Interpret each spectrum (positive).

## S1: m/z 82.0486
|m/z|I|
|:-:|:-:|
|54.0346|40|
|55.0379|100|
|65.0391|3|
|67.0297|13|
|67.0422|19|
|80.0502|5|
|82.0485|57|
Mass differences fit HCN to 55.0379. Observed at 637 s.

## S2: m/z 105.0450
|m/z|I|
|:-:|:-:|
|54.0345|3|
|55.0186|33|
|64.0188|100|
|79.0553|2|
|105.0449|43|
Ion formula probably C6H5N2+. This scan alone may not settle the call. Confidence 0.89. Observed at 632 s.
Peak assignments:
m/z 105.0449 C6H5N2+ precursor
m/z 64.0188 C4H2N+

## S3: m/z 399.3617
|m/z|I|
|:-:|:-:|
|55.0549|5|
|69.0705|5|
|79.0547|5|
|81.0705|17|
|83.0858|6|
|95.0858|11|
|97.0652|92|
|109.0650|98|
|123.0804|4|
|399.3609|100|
Tentatively campest-4-en-3-one, CC(C)C(C)CCC(C)C1CCC2C3CCC4=CC(=O)CCC4(C)C3CCC12C (C28H46O, [M+H]+). Class: Steroids and steroid derivatives. Confidence 0.66. Observed at 623 s.
Candidates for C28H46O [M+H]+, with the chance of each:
0.66 campest-4-en-3-one, CC(C)C(C)CCC(C)C1CCC2C3CCC4=CC(=O)CCC4(C)C3CCC12C
0.03 CCC(C)CCCC(C)C1CCC2C3CCC4=CC(=O)CCC4(C)C3CCC12C
0.31 none of these
Peak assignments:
m/z 399.3609 C28H47O+ precursor
m/z 123.0804 C8H11O+
m/z 109.0650 C7H9O+
m/z 97.0652 C6H9O+
m/z 95.0858 C7H11+
m/z 83.0858 C6H11+
m/z 81.0705 C6H9+
m/z 79.0547 C6H7+
m/z 69.0705 C5H9+
m/z 55.0549 C4H7+

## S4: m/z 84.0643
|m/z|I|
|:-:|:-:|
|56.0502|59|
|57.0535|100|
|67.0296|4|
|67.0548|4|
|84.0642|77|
Mass differences fit HCN to 57.0535. Observed at 622 s.

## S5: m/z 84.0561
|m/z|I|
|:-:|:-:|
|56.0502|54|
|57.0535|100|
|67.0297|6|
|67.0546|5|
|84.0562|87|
Small ions: 67.0546 C5H7+, 67.0297 C3H3N2+, 56.0502 C3H6N+. Observed at 646 s.

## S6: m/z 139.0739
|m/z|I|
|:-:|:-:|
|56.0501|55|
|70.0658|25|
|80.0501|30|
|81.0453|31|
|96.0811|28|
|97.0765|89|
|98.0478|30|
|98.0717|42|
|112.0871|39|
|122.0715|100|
Small ions: 122.0715 C6H8N3+, 98.0717 C4H8N3+, 97.0765 C5H9N2+, 81.0453 C4H5N2+, 80.0501 C5H6N+, 70.0658 C4H8N+. Commonly read as 70.0658 (proline immonium), though other structures fit. Observed at 636 s.

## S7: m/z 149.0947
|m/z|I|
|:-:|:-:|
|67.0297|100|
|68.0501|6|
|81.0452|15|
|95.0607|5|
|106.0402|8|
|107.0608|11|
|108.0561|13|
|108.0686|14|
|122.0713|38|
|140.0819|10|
Small ions: 122.0713 C6H8N3+, 108.0561 C5H6N3+, 107.0608 C6H7N2+, 106.0402 C5H4N3+, 95.0607 C5H7N2+, 81.0452 C4H5N2+. Observed at 632 s.

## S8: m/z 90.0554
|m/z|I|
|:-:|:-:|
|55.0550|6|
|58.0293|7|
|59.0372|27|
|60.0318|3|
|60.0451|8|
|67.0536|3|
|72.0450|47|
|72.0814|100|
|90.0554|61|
Ion formula probably C3H8NO2+. Observed at 641 s.

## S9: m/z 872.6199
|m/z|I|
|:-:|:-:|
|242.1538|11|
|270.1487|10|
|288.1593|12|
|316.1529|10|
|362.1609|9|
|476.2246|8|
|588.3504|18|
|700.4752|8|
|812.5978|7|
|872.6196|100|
Mass differences fit C2H4O2 to 812.5978. Observed at 633 s.

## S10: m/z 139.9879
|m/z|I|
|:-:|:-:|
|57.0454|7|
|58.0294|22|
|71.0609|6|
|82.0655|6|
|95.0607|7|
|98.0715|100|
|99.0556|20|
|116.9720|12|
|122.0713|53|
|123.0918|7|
No annotation. Observed at 644 s.

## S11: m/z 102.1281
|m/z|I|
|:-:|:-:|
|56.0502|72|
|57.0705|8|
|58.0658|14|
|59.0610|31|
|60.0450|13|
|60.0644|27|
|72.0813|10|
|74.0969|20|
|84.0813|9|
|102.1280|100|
Ion formula C6H16N+; adduct and structure open. Observed at 644 s.

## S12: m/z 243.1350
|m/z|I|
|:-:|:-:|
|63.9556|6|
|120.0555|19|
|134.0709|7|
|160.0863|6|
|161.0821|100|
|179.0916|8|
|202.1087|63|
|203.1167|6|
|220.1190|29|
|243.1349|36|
Ranked ion formulas (unconfirmed): C12H15N6+, score 0.53. Assuming C12H15N6+: fragments: 202.1087 C10H12N5+, 161.0821 C8H9N4+, 160.0863 C9H10N3+, 134.0709 C7H8N3+, 120.0555 C6H6N3+. Observed at 643 s.

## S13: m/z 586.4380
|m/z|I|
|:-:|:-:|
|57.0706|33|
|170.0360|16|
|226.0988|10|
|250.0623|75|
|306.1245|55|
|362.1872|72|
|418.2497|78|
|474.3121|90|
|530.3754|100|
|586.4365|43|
Likely formula C36H60NO3P ([M+H]+, ion C36H61NO3P+). Class: Benzene and substituted derivatives. Confidence 0.80. Observed at 627 s.
Candidates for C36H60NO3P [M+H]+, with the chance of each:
0.11 CCCCN(CCCC)P(=O)(Oc1ccc(C(C)(C)C)cc1C(C)(C)C)Oc1ccc(C(C)(C)C)cc1C(C)(C)C (in silico)
0.03 CC(C)(C)c1cc(C(C)(C)C)c(OP(N)(=O)Oc2c(C(C)(C)C)cc(C(C)(C)C)cc2C(C)(C)C)c(C(C)(C)C)c1 (in silico)
0.86 none of these
Peak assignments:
m/z 586.4365 C36H61NO3P+ precursor
m/z 530.3754 C32H53NO3P+
m/z 362.1872 C20H29NO3P+
m/z 250.0623 C12H13NO3P+
m/z 57.0706 C4H9+

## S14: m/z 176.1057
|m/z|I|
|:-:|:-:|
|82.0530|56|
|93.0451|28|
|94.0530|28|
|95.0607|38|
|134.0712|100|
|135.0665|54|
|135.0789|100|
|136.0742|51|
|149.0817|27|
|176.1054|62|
Small ions: 135.0665 C6H7N4+, 134.0712 C7H8N3+. Observed at 624 s.

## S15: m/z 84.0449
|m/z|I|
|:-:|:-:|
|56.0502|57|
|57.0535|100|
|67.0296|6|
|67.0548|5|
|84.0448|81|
Mass differences fit CO to 56.0502. Small ions: 56.0502 C3H6N+. Observed at 644 s.

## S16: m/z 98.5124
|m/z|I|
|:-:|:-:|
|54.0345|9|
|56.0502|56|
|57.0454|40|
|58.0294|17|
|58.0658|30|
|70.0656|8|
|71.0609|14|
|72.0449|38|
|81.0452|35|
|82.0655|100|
No annotation. Observed at 644 s.

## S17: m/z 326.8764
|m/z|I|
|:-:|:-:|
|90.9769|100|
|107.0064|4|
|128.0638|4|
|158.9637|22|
Reads as salt cluster ion (C2H6O6Cl2Na4K+). Confidence 0.94. Observed at 646 s.

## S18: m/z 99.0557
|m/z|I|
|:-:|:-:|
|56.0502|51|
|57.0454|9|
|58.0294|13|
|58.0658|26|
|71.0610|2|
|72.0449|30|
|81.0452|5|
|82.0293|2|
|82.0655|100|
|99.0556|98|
Likely formula C4H6N2O ([M+H]+, ion C4H7N2O+). Observed at 638 s.

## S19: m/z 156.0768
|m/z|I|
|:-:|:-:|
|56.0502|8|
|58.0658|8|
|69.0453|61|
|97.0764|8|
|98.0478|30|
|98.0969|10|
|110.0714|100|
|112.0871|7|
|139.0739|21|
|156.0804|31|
[M+H]+ of C6H9N3O2, probably histidine, NC(Cc1c[nH]cn1)C(=O)O. Confidence 0.76. Observed at 636 s.
Candidates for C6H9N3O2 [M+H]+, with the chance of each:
0.76 histidine, NC(Cc1c[nH]cn1)C(=O)O
0.24 none of these
Peak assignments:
m/z 139.0739 C6H9N3O+•
m/z 112.0871 C5H10N3+
m/z 110.0714 C5H8N3+ histidine immonium
m/z 97.0764 C5H9N2+
m/z 69.0453 C3H5N2+
m/z 58.0658 C3H8N+
m/z 56.0502 C3H6N+

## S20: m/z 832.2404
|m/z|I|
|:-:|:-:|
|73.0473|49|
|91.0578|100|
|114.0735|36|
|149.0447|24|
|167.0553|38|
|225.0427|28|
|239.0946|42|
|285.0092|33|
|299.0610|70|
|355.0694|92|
Likely siloxane background ion. Confidence 0.95. Observed at 626 s.

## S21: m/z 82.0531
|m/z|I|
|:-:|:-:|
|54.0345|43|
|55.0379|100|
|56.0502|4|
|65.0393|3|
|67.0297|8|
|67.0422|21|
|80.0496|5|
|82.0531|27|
Small ions: 67.0297 C3H3N2+, 54.0345 C3H4N+. Observed at 629 s.

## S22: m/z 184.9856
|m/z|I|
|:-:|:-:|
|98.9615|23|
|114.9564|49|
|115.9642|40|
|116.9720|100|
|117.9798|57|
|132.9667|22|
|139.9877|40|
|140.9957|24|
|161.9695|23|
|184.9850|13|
Likely inorganic or metal-containing ion. Confidence 0.80. Observed at 642 s.

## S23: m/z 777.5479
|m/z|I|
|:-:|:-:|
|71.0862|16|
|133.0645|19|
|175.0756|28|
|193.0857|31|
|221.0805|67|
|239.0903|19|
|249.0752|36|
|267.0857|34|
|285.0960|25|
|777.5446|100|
Small ions: 71.0862 C5H11+. Observed at 633 s.

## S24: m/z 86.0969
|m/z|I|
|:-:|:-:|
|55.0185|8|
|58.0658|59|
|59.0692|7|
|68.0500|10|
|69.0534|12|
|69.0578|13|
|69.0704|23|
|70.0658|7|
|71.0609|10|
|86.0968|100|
Likely formula C5H11N ([M+H]+, ion C5H12N+). Confidence 0.77. Observed at 634 s.
Candidates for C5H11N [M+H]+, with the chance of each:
0.06 pentan-3-imine, CCC(=N)CC
0.04 pentan-2-imine, CCCC(C)=N
0.90 none of these
Peak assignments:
m/z 86.0968 C5H12N+ precursor
m/z 70.0658 C4H8N+
m/z 69.0704 C5H9+
m/z 58.0658 C3H8N+

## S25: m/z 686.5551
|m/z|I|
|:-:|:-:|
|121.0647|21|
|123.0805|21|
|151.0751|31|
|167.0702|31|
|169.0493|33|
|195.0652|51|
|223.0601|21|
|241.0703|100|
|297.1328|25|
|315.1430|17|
Ion formula probably C39H76NO8+. Confidence 0.51. Observed at 642 s.
Peak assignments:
m/z 297.1328 C15H21O6+
m/z 241.0703 C11H13O6+
m/z 223.0601 C11H11O5+
m/z 195.0652 C10H11O4+
m/z 169.0493 C8H9O4+
m/z 167.0702 C9H11O3+
m/z 151.0751 C9H11O2+
m/z 123.0805 C8H11O+
m/z 121.0647 C8H9O+

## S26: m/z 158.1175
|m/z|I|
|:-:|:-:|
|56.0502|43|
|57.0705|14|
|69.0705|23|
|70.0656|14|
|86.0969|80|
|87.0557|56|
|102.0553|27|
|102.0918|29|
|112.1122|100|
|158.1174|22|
Likely formula C8H15NO2 ([M+H]+, ion C8H16NO2+). Confidence 0.86. Observed at 641 s.
Candidates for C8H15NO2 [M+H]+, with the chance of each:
0.13 2-(ethenylamino)-4-methylpentanoic acid, C=CNC(CC(C)C)C(=O)O
0.04 2-methyl-4-(2-methylpropyl)-1,3-oxazolidin-5-one, CC(C)CC1NC(C)OC1=O
0.83 none of these
Peak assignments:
m/z 158.1174 C8H16NO2+ precursor
m/z 112.1122 C7H14N+
m/z 102.0918 C5H12NO+
m/z 102.0553 C4H8NO2+
m/z 86.0969 C5H12N+
m/z 70.0656 C4H8N+
m/z 69.0705 C5H9+
m/z 57.0705 C4H9+
m/z 56.0502 C3H6N+

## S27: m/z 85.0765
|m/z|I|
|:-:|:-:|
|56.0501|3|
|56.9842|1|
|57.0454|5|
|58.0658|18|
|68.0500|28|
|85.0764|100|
Likely formula C4H8N2 ([M+H]+, ion C4H9N2+). Confidence 0.71. Observed at 633 s.
Candidates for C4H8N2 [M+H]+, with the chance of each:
0.11 4-aminobutanenitrile, N#CCCCN
0.04 2-methylpropane-1,3-diimine, CC(C=N)C=N
0.85 none of these
Peak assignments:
m/z 85.0764 C4H9N2+ precursor
m/z 68.0500 C4H6N+
m/z 58.0658 C3H8N+
m/z 57.0454 C2H5N2+
m/z 56.0501 C3H6N+

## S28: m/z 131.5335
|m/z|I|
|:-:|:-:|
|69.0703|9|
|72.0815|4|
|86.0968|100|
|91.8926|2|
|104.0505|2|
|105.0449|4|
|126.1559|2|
Unassigned. Observed at 641 s.

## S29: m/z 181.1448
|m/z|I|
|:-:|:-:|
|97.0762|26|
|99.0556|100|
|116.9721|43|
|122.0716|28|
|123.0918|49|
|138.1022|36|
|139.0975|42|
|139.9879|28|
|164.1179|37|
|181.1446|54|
Ion formula probably C9H17N4+. Confidence 0.68. Observed at 625 s.
Peak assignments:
m/z 181.1446 C9H17N4+ precursor
m/z 164.1179 C9H14N3+
m/z 139.0975 C6H11N4+
m/z 138.1022 C7H12N3+
m/z 123.0918 C7H11N2+
m/z 122.0716 C6H8N3+
m/z 97.0762 C5H9N2+

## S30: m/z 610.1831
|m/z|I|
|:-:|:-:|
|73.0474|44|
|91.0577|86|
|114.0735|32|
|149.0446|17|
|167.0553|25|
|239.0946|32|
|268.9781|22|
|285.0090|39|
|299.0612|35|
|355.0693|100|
Likely siloxane background ion. Confidence 0.95. Observed at 645 s.

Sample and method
Mass spectrometer: Q Exactive Plus
Preparation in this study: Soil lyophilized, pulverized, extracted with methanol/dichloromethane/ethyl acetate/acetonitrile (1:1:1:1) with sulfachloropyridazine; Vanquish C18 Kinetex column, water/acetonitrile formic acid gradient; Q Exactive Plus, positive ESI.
Setting: city: Durham
Material: backyard soil
Method: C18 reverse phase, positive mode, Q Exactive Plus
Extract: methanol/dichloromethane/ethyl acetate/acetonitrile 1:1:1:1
State: NC
Dataset: Universtiy of Oklahoma USA soils 2019
